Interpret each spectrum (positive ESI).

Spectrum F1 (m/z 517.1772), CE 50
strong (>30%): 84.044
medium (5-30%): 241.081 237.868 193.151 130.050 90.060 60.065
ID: Ion formula probably C20H29N4O12+. A better scan would help confirm this. Estimated probability 0.70. It comes off at 7.6 min.
Fragment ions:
  84.044 = C4H6NO+
  130.050 = C5H8NO3+
  241.081 = C10H13N2O5+

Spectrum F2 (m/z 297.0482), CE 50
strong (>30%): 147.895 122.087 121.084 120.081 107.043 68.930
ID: Composition C10H14KN2O6+; not identified further. Another ion of the same compound would help confirm this. It comes off at 7.6 min.

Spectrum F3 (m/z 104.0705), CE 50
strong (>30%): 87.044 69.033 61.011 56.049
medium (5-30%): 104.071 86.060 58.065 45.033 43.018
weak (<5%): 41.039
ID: Likely formula C4H9NO2 ([M+H]+, ion C4H10NO2+). Estimated probability 0.82. It comes off at 7.6 min.
Chance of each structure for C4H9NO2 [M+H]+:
  0.11 (3-aminooxetan-3-yl)methanol, NC1(CO)COC1
  0.89 something else
Fragment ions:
  43.018 = C2H3O+
  45.033 = C2H5O+
  56.049 = C3H6N+
  58.065 = C3H8N+
  69.033 = C4H5O+
  86.060 = C4H8NO+
  87.044 = C4H7O2+
  104.071 = precursor

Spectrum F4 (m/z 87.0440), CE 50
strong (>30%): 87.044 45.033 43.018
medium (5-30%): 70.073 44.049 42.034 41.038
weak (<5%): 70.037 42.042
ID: Composition C4H7O2+; not identified further. Estimated probability 0.98. It comes off at 7.6 min.
Chance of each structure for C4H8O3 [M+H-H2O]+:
  0.22 3-hydroxybutyric acid, CC(O)CC(=O)O
  0.78 something else
Fragment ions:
  41.038 = C3H5+
  43.018 = C2H3O+
  45.033 = C2H5O+
  87.044 = precursor

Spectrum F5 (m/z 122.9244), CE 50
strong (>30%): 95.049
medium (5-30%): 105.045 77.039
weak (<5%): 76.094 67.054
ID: Not annotated. The spectrum may be mixed. It comes off at 7.6 min.

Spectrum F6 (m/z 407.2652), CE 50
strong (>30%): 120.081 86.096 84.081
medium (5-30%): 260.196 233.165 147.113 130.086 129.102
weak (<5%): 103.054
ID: Tentatively phenylalanylleucyllysine, CC(C)CC(NC(=O)C(N)Cc1ccccc1)C(=O)NC(CCCCN)C(=O)O or a related isomer (C21H34N4O4, [M+H]+). Class: Polypeptides. Estimated probability 0.68. It comes off at 7.6 min.
Chance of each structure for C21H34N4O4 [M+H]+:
  0.68 phenylalanylleucyllysine, CC(C)CC(NC(=O)C(N)Cc1ccccc1)C(=O)NC(CCCCN)C(=O)O
  0.04 FIK, CCC(C)C(NC(=O)C(N)Cc1ccccc1)C(=O)NC(CCCCN)C(=O)O
  0.28 something else
Fragment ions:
  84.081 = C5H10N+
  86.096 = C5H12N+
  120.081 = C8H10N+
  129.102 = C6H13N2O+
  130.086 = C6H12NO2+
  147.113 = C6H15N2O2+
  233.165 = C14H21N2O+
  260.196 = C12H26N3O3+

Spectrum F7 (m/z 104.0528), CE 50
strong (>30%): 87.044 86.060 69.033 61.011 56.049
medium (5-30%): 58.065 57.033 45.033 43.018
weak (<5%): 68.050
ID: Ion formula probably C4H10NS+. May be an in-source fragment. Some main peaks are unassigned, so the spectrum may be mixed. The spectrum may be mixed. It comes off at 7.6 min.

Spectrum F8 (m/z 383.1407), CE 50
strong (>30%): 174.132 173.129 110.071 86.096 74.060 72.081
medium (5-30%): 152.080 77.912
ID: By mass alone: 110.071 C5H8N3+, 86.096 C5H12N+, 74.060 C3H8NO+, 72.081 C4H10N+. The spectrum may be mixed. It comes off at 7.6 min.

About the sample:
Organism or sample type: Escherichia coli
Acquired on: Thermo Orbitrap Exploris 240
Sample metadata: dose: 4x MIC; time: 2 h; material: culture supernatant; strain: clinical isolate
Project: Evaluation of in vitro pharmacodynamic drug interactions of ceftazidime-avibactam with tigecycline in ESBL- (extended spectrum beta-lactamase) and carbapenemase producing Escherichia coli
